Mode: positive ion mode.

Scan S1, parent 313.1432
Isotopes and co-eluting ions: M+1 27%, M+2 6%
peakList = {65.0389: (0.13, "C5H5+"), 73.3367: 0.03, 86.5082: 0.03, 91.0542: (1.00, "C7H7+"), 105.3805: 0.03, 107.6419: 0.03, 149.0233: (0.21, "C8H5O3+"), 160.6316: 0.03, 216.3876: 0.03}
What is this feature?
[M+H]+ of C19H20O4; probably Benzyl butyl phthalate, CCCCOC(=O)c1ccccc1C(=O)OCc1ccccc1 or a near isomer. Class: Benzene and substituted derivatives. Estimated probability 0.85. RT = 7.9 min Collision energy 57.
Possible structures for C19H20O4 [M+H]+ (probability): Benzyl butyl phthalate, CCCCOC(=O)c1ccccc1C(=O)OCc1ccccc1 0.85; not listed 0.15

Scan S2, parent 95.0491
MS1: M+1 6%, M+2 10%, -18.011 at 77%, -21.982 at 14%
peakList = {53.0388: (0.20, "C4H5+ loss of C2H2O"), 67.0540: (0.15, "C5H7+ loss of CO"), 77.0384: (0.13, "C6H5+ phenyl"), 95.0493: (1.00, "C6H7O+ (precursor)")}
Which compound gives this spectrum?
Likely Phenol, Oc1ccccc1 (C6H6O, [M+H]+). Estimated probability 0.73. RT = 7.9 min Collision energy 57.
Possible structures for C6H6O [M+H]+ (probability): Phenol, Oc1ccccc1 0.73; not listed 0.27

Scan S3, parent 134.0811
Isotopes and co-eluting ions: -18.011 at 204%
peakList = {73.0285: (0.38, "C3H5O2+ loss of C2H7NO"), 74.0600: (1.00, "C3H8NO+ loss of C2H4O2"), 79.5411: 0.36, 88.0755: (0.37, "C4H10NO+ loss of CH2O2"), 94.3844: 0.40, 110.3298: 0.35}
Best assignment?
Ion C5H12NO3+, likely [M+H]+ of C5H11NO3; structure open. Class: Carboxylic acids and derivatives. Estimated probability 0.88. RT = 7.9 min Collision energy 57.

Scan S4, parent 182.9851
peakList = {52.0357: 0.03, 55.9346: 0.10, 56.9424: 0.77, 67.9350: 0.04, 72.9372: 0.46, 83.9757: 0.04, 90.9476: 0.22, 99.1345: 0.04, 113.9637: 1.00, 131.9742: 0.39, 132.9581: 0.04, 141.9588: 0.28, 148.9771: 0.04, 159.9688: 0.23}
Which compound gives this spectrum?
Reads as inorganic or metal-containing ion. Estimated probability 0.80. RT = 7.9 min Collision energy 57.

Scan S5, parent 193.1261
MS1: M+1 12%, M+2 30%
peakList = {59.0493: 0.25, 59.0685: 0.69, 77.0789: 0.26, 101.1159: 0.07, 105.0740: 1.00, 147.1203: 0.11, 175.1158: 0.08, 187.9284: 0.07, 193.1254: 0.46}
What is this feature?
Mass differences fit CH2O2 to 147.1203. Fragments with one fitting formula: 59.0493 C3H7O+. RT = 8.0 min Collision energy 57.

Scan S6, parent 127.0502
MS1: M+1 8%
peakList = {81.0447: (1.00, "C4H5N2+ loss of CH2O2"), 105.7681: 0.07, 127.0507: (0.09, "C5H7N2O2+ (precursor)")}
Best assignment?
Ion C5H7N2O2+, likely [M+H]+ of C5H6N2O2; structure open. This scan alone may not settle the call. Estimated probability 0.87. RT = 8.0 min Collision energy 57.
Possible structures for C5H6N2O2 [M+H]+ (probability): 4-imidazoleacetic acid, O=C(O)Cc1cnc[nH]1 0.14; 1-Imidazoleacetic acid, O=C(O)Cn1ccnc1 0.09; not listed 0.77

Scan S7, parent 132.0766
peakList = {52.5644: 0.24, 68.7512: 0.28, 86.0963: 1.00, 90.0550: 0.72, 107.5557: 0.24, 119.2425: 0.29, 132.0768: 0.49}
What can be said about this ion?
Composition C4H10N3O2+; not identified further. Much of the strong signal is not assigned to this ion. The spectrum may be mixed. RT = 8.0 min Collision energy 57.

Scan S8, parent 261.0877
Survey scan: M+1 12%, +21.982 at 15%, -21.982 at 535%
peakList = {84.0810: (0.02, "C5H10N+"), 100.0760: (0.01, "C5H10NO+"), 157.1336: (0.04, "C8H17N2O+ (*CCN1CCN(CCO)CC1)"), 231.7850: 0.02, 248.1921: 0.02, 261.0879: (1.00, "C8H18N2NaO4S+ (precursor)")}
What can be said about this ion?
Likely 4-(2-Hydroxyethyl)-1-piperazineethanesulfonic acid, O=S(=O)(O)CCN1CCN(CCO)CC1 (C8H18N2O4S, [M+Na]+). Class: Diazinanes. This scan alone may not settle the call. Estimated probability 0.87. RT = 8.0 min Collision energy 57.
Possible structures for C8H18N2O4S [M+Na]+ (probability): 4-(2-Hydroxyethyl)-1-piperazineethanesulfonic acid, O=S(=O)(O)CCN1CCN(CCO)CC1 0.87; not listed 0.13

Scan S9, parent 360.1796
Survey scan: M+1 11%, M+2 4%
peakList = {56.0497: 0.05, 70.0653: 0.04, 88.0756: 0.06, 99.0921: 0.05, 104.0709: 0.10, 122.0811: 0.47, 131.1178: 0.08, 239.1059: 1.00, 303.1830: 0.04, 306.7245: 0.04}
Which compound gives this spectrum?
Fragments with one fitting formula: 131.1178 C6H15N2O+, 122.0811 C4H12NO3+, 104.0709 C4H10NO2+, 88.0756 C4H10NO+, 56.0497 C3H6N+. Candidate ion formulas, none certain: C14H27N5O4P+, score 0.47. RT = 8.0 min Collision energy 57.

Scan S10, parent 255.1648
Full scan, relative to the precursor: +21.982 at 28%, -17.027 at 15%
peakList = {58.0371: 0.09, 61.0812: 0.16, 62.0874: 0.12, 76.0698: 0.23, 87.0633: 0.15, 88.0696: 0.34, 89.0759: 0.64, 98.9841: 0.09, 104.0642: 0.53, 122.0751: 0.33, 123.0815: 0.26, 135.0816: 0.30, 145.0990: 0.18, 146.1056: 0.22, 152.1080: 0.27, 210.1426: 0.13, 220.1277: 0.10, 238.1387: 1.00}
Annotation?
Mass differences fit NH3 to 238.1387, H2O + NH3 to 220.1277, CH3NO to 210.1426. RT = 8.1 min Collision energy 57.

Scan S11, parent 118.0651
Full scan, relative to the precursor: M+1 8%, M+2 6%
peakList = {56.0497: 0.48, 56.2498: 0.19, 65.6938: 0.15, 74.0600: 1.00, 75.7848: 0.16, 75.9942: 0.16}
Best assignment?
Composition C8H8N+; not identified further. This scan alone may not settle the call. Much of the strong signal is not assigned to this ion. RT = 8.1 min Collision energy 57.

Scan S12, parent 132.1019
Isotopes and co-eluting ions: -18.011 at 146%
peakList = {74.7199: 0.20, 79.7291: 0.19, 86.0964: (1.00, "C5H12N+ loss of CH2O2"), 90.0551: (0.79, "C3H8NO2+ loss of C3H6"), 97.8225: 0.22}
Best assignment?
Ion C6H14NO2+, likely [M+H]+ of C6H13NO2; structure open. Class: Carboxylic acids and derivatives. This scan alone may not settle the call. Estimated probability 0.83. RT = 8.1 min Collision energy 57.

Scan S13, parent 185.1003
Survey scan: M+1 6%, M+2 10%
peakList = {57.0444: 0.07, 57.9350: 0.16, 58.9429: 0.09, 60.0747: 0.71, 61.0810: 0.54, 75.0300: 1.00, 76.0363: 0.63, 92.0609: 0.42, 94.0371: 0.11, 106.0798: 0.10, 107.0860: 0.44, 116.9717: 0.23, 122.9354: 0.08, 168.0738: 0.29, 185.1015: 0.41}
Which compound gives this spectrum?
Mass differences fit NH3 to 168.0738, C3H9NO2 to 94.0371. Fragments with one fitting formula: 57.0444 C2H5N2+. RT = 8.2 min Collision energy 57.

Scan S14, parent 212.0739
peakList = {53.0387: (0.57, "C4H5+"), 70.0652: (0.35, "C4H8N+ pyrrolinium (proline/pyrrolidine immonium)"), 77.0384: (0.19, "C6H5+ phenyl"), 95.0489: (1.00, "C6H7O+"), 105.0444: 0.36, 141.0001: (0.80, "C6H5O2S+ (*S(=O)(=O)c1ccccc1)"), 170.0261: (0.25, "C7H8NO2S+ loss of C3H6"), 212.0740: (0.64, "C10H14NO2S+ (precursor)")}
What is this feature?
Likely 1-(benzenesulfonyl)pyrrolidine, O=S(=O)(c1ccccc1)N1CCCC1 (C10H13NO2S, [M+H]+). Class: Benzene and substituted derivatives. Estimated probability 0.77. RT = 8.2 min Collision energy 57.
Possible structures for C10H13NO2S [M+H]+ (probability): 1-(benzenesulfonyl)pyrrolidine, O=S(=O)(c1ccccc1)N1CCCC1 0.77; not listed 0.23

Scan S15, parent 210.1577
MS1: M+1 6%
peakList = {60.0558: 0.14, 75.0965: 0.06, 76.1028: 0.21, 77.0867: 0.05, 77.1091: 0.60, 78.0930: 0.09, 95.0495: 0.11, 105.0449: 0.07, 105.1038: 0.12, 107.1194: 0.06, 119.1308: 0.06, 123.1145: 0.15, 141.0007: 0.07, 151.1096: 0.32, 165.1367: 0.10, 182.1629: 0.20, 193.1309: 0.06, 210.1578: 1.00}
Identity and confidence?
Mass differences fit NH3 to 193.1309, CO to 182.1629, CH3NO to 165.1367. RT = 8.2 min Collision energy 57.

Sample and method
MS platform: Thermo Q Exactive HF hybrid Orbitrap
Run type: blank
Dataset: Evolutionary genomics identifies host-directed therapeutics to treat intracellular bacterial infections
